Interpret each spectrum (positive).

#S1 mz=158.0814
top (> 50 %)	87.044 [C4H7O2+ (loss of C3H5NO)]	125.003	158.081 [C7H12NO3+ (precursor)]
high (20–50 %)	86.060 [C4H8NO+ (loss of C3H4O2)]	97.008	106.992	112.076 [C6H10NO+ (loss of CH2O2)]
mid (5–20 %)	78.997
low (≤ 5 %)	98.096	116.071
-> Best ion formula, uncertain: C7H12NO3+. (p = 0.76). Retention 3.6 min.

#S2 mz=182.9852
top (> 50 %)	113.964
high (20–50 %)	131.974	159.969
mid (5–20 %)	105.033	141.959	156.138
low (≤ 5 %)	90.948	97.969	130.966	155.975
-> Reads as inorganic or metal-containing ion. (p = 0.80). Retention 3.6 min.

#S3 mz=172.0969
top (> 50 %)	87.044 [C4H7O2+ (loss of C4H7NO)]
high (20–50 %)	172.097 [C8H14NO3+ (precursor)]
mid (5–20 %)	148.977
low (≤ 5 %)	86.060	89.071	101.060	101.115	107.950	130.060	130.966
-> Best ion formula, uncertain: C8H14NO3+. May be an in-source fragment. (p = 0.81). Retention 3.6 min.

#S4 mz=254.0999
top (> 50 %)	87.044 [C4H7O2+]	172.097 [C8H14NO3+ (loss of C2H3NaO2)]
mid (5–20 %)	101.060 [C5H9O2+]	186.113 [C9H16NO3+ (loss of CHNaO2)]	194.079 [C8H13NNaO3+ (loss of C2H4O2)]	254.098 [C10H17NNaO5+ (precursor)]
low (≤ 5 %)	86.060
-> [M+Na]+ of C10H17NO5; best candidate, uncertain: 2-[acetyl(2-acetyloxyethyl)amino]ethyl acetate, CC(=O)OCCN(CCOC(C)=O)C(C)=O. Likely class: Carboxylic acids and derivatives. (p = 0.65). Retention 3.6 min.
Ranked candidates for C10H17NO5 [M+Na]+: 2-[acetyl(2-acetyloxyethyl)amino]ethyl acetate, CC(=O)OCCN(CCOC(C)=O)C(C)=O: 65%; none of these: 35%

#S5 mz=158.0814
top (> 50 %)	87.044 [C4H7O2+ (loss of C3H5NO)]	125.002	158.081 [C7H12NO3+ (precursor)]
high (20–50 %)	86.060 [C4H8NO+ (loss of C3H4O2)]	97.008	106.992
mid (5–20 %)	78.997	112.076 [C6H10NO+ (loss of CH2O2)]
low (≤ 5 %)	90.117	98.096	112.039
-> Best ion formula, uncertain: C7H12NO3+. (p = 0.76). Retention 3.6 min.

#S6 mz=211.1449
top (> 50 %)	86.096 [C5H12N+]	211.144 [C11H19N2O2+ (precursor)]
high (20–50 %)	80.948
mid (5–20 %)	98.060 [C5H8NO+]	183.149 [C10H19N2O+ (loss of CO)]
low (≤ 5 %)	76.991	120.128	126.880	175.141
-> [M+H]+ of C11H18N2O2; a weak lead is Cyclo(proline-leucine), CC(C)CC1NC(=O)C2CCCN2C1=O or something close to it. Likely class: Carboxylic acids and derivatives. (p = 0.52). Retention 3.7 min.
Ranked candidates for C11H18N2O2 [M+H]+: Cyclo(proline-leucine), CC(C)CC1NC(=O)C2CCCN2C1=O: 43%; none of these: 57%

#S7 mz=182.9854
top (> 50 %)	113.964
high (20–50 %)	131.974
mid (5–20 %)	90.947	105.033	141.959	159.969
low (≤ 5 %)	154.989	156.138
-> Reads as inorganic or metal-containing ion. (p = 0.80). Retention 3.7 min.

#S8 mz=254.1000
top (> 50 %)	87.044 [C4H7O2+]	172.097 [C8H14NO3+ (loss of C2H3NaO2)]
mid (5–20 %)	101.059 [C5H9O2+]	186.112 [C9H16NO3+ (loss of CHNaO2)]	254.099 [C10H17NNaO5+ (precursor)]
low (≤ 5 %)	75.990	86.060	116.006	158.082	172.823	172.903	194.079	250.760
-> [M+Na]+ of C10H17NO5; best candidate, uncertain: 2-[acetyl(2-acetyloxyethyl)amino]ethyl acetate, CC(=O)OCCN(CCOC(C)=O)C(C)=O. Likely class: Carboxylic acids and derivatives. (p = 0.65). Retention 3.8 min.
Ranked candidates for C10H17NO5 [M+Na]+: 2-[acetyl(2-acetyloxyethyl)amino]ethyl acetate, CC(=O)OCCN(CCOC(C)=O)C(C)=O: 65%; none of these: 35%

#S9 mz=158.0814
top (> 50 %)	87.044 [C4H7O2+ (loss of C3H5NO)]	125.003	158.081 [C7H12NO3+ (precursor)]
high (20–50 %)	86.060 [C4H8NO+ (loss of C3H4O2)]	97.008	106.992
mid (5–20 %)	112.076 [C6H10NO+ (loss of CH2O2)]
low (≤ 5 %)	78.997	98.097	116.070
-> Best ion formula, uncertain: C7H12NO3+. (p = 0.76). Retention 3.8 min.

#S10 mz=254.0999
top (> 50 %)	87.044 [C4H7O2+]	172.097 [C8H14NO3+ (loss of C2H3NaO2)]
mid (5–20 %)	101.060 [C5H9O2+]	186.113 [C9H16NO3+ (loss of CHNaO2)]	254.100 [C10H17NNaO5+ (precursor)]
low (≤ 5 %)	86.060	123.942	158.082	164.863	194.078	226.953
-> [M+Na]+ of C10H17NO5; best candidate, uncertain: 2-[acetyl(2-acetyloxyethyl)amino]ethyl acetate, CC(=O)OCCN(CCOC(C)=O)C(C)=O. (p = 0.65). Retention 3.9 min.
Ranked candidates for C10H17NO5 [M+Na]+: 2-[acetyl(2-acetyloxyethyl)amino]ethyl acetate, CC(=O)OCCN(CCOC(C)=O)C(C)=O: 65%; none of these: 35%

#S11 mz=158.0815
top (> 50 %)	87.044 [C4H7O2+ (loss of C3H5NO)]	158.081 [C7H12NO3+ (precursor)]
high (20–50 %)	86.060 [C4H8NO+ (loss of C3H4O2)]	125.003
mid (5–20 %)	97.008	106.992	112.076 [C6H10NO+ (loss of CH2O2)]
low (≤ 5 %)	88.075	98.097	102.092
-> Best ion formula, uncertain: C7H12NO3+. (p = 0.76). Retention 3.9 min.

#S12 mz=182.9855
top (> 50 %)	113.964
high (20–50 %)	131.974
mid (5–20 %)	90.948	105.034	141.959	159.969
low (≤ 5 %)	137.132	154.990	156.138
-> Reads as inorganic or metal-containing ion. (p = 0.80). Retention 3.9 min.

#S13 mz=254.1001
top (> 50 %)	87.044 [C4H7O2+]	172.097 [C8H14NO3+ (loss of C2H3NaO2)]
mid (5–20 %)	101.060 [C5H9O2+]	186.112 [C9H16NO3+ (loss of CHNaO2)]	194.079 [C8H13NNaO3+ (loss of C2H4O2)]	254.100 [C10H17NNaO5+ (precursor)]
low (≤ 5 %)	81.007	98.929	158.081	159.204	250.231
-> [M+Na]+ of C10H17NO5; best candidate, uncertain: 2-[acetyl(2-acetyloxyethyl)amino]ethyl acetate, CC(=O)OCCN(CCOC(C)=O)C(C)=O. (p = 0.65). Retention 4.0 min.
Ranked candidates for C10H17NO5 [M+Na]+: 2-[acetyl(2-acetyloxyethyl)amino]ethyl acetate, CC(=O)OCCN(CCOC(C)=O)C(C)=O: 65%; none of these: 35%

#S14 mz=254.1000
top (> 50 %)	87.044 [C4H7O2+]	172.097 [C8H14NO3+ (loss of C2H3NaO2)]
mid (5–20 %)	101.060 [C5H9O2+]	186.112 [C9H16NO3+ (loss of CHNaO2)]	194.078 [C8H13NNaO3+ (loss of C2H4O2)]	254.100 [C10H17NNaO5+ (precursor)]
low (≤ 5 %)	86.060	98.903	158.082
-> [M+Na]+ of C10H17NO5; best candidate, uncertain: 2-[acetyl(2-acetyloxyethyl)amino]ethyl acetate, CC(=O)OCCN(CCOC(C)=O)C(C)=O. (p = 0.65). Retention 4.0 min.
Ranked candidates for C10H17NO5 [M+Na]+: 2-[acetyl(2-acetyloxyethyl)amino]ethyl acetate, CC(=O)OCCN(CCOC(C)=O)C(C)=O: 65%; none of these: 35%

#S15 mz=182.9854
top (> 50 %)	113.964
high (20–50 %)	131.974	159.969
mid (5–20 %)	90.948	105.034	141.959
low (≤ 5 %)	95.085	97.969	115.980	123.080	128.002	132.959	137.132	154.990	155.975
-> Reads as inorganic or metal-containing ion. (p = 0.80). Retention 4.1 min.

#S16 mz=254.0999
top (> 50 %)	87.044 [C4H7O2+]	172.097 [C8H14NO3+ (loss of C2H3NaO2)]
mid (5–20 %)	101.060 [C5H9O2+]	186.112 [C9H16NO3+ (loss of CHNaO2)]	194.079 [C8H13NNaO3+ (loss of C2H4O2)]	254.099 [C10H17NNaO5+ (precursor)]
low (≤ 5 %)	86.060	127.161	157.186	158.081	160.064
-> [M+Na]+ of C10H17NO5; best candidate, uncertain: 2-[acetyl(2-acetyloxyethyl)amino]ethyl acetate, CC(=O)OCCN(CCOC(C)=O)C(C)=O. Likely class: Carboxylic acids and derivatives. (p = 0.65). Retention 4.1 min.
Ranked candidates for C10H17NO5 [M+Na]+: 2-[acetyl(2-acetyloxyethyl)amino]ethyl acetate, CC(=O)OCCN(CCOC(C)=O)C(C)=O: 65%; none of these: 35%

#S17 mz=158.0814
top (> 50 %)	87.044 [C4H7O2+ (loss of C3H5NO)]	158.081 [C7H12NO3+ (precursor)]
high (20–50 %)	86.060 [C4H8NO+ (loss of C3H4O2)]	102.091 [C5H12NO+ (loss of C2O2)]	125.003
mid (5–20 %)	97.008	106.992	112.076 [C6H10NO+ (loss of CH2O2)]
low (≤ 5 %)	78.997	98.096	116.070
-> Best ion formula, uncertain: C7H12NO3+. (p = 0.76). Retention 4.2 min.

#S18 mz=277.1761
top (> 50 %)	87.044 [C4H7O2+]	172.097 [C8H14NO3+]
low (≤ 5 %)	158.081	235.736
-> Best ion formula, uncertain: C12H25N2O5+. (p = 0.90). Retention 4.2 min.

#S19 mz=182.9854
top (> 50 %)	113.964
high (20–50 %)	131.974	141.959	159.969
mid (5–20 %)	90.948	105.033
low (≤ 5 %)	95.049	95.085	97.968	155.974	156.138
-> Reads as inorganic or metal-containing ion. (p = 0.80). Retention 4.2 min.

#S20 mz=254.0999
top (> 50 %)	87.044 [C4H7O2+]	172.097 [C8H14NO3+ (loss of C2H3NaO2)]
mid (5–20 %)	101.059 [C5H9O2+]	186.113 [C9H16NO3+ (loss of CHNaO2)]	254.099 [C10H17NNaO5+ (precursor)]
low (≤ 5 %)	86.060	158.081	194.078 [C8H13NNaO3+ (loss of C2H4O2)]	202.084
-> [M+Na]+ of C10H17NO5; best candidate, uncertain: 2-[acetyl(2-acetyloxyethyl)amino]ethyl acetate, CC(=O)OCCN(CCOC(C)=O)C(C)=O. Likely class: Carboxylic acids and derivatives. (p = 0.65). Retention 4.2 min.
Ranked candidates for C10H17NO5 [M+Na]+: 2-[acetyl(2-acetyloxyethyl)amino]ethyl acetate, CC(=O)OCCN(CCOC(C)=O)C(C)=O: 65%; none of these: 35%

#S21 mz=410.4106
top (> 50 %)	322.310 [C21H40NO+ (loss of C4H12N2)]
high (20–50 %)	393.384 [C25H49N2O+ (loss of NH3)]	410.410 [C25H52N3O+ (precursor)]
low (≤ 5 %)	95.085	390.891
-> Ion C25H52N3O+, likely [M+H]+ of C25H51N3O; structure open. Likely class: Carboximidic acids and derivatives. (p = 0.89). Retention 4.3 min.

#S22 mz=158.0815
top (> 50 %)	87.044 [C4H7O2+ (loss of C3H5NO)]	158.081 [C7H12NO3+ (precursor)]
high (20–50 %)	86.060 [C4H8NO+ (loss of C3H4O2)]	102.091 [C5H12NO+ (loss of C2O2)]	125.002
mid (5–20 %)	97.007	106.992	112.076 [C6H10NO+ (loss of CH2O2)]
low (≤ 5 %)	78.997	98.097
-> Best ion formula, uncertain: C7H12NO3+. (p = 0.76). Retention 4.3 min.

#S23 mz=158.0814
top (> 50 %)	87.044 [C4H7O2+ (loss of C3H5NO)]	158.081 [C7H12NO3+ (precursor)]
high (20–50 %)	86.060 [C4H8NO+ (loss of C3H4O2)]	125.003
mid (5–20 %)	97.008	102.091 [C5H12NO+ (loss of C2O2)]	106.992	112.076 [C6H10NO+ (loss of CH2O2)]
low (≤ 5 %)	140.157
-> Best ion formula, uncertain: C7H12NO3+. (p = 0.76). Retention 4.4 min.

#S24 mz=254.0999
top (> 50 %)	87.044 [C4H7O2+]	172.097 [C8H14NO3+ (loss of C2H3NaO2)]
mid (5–20 %)	101.059 [C5H9O2+]	186.113 [C9H16NO3+ (loss of CHNaO2)]	194.079 [C8H13NNaO3+ (loss of C2H4O2)]	254.100 [C10H17NNaO5+ (precursor)]
low (≤ 5 %)	86.060	158.082	166.022
-> [M+Na]+ of C10H17NO5; best candidate, uncertain: 2-[acetyl(2-acetyloxyethyl)amino]ethyl acetate, CC(=O)OCCN(CCOC(C)=O)C(C)=O. (p = 0.65). Retention 4.4 min.
Ranked candidates for C10H17NO5 [M+Na]+: 2-[acetyl(2-acetyloxyethyl)amino]ethyl acetate, CC(=O)OCCN(CCOC(C)=O)C(C)=O: 65%; none of these: 35%

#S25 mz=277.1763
top (> 50 %)	87.044 [C4H7O2+]	172.097 [C8H14NO3+]
mid (5–20 %)	235.169	277.178 [C12H25N2O5+ (precursor)]
low (≤ 5 %)	90.959	158.081 [C7H12NO3+]	241.820
-> Best ion formula, uncertain: C12H25N2O5+. (p = 0.90). Retention 4.4 min.

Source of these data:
MS platform: Q-Exactive
Study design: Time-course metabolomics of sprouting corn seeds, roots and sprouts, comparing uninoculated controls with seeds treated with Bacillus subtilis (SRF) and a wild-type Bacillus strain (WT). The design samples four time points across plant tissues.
Run type: blank
Title: Corn Time Laps II
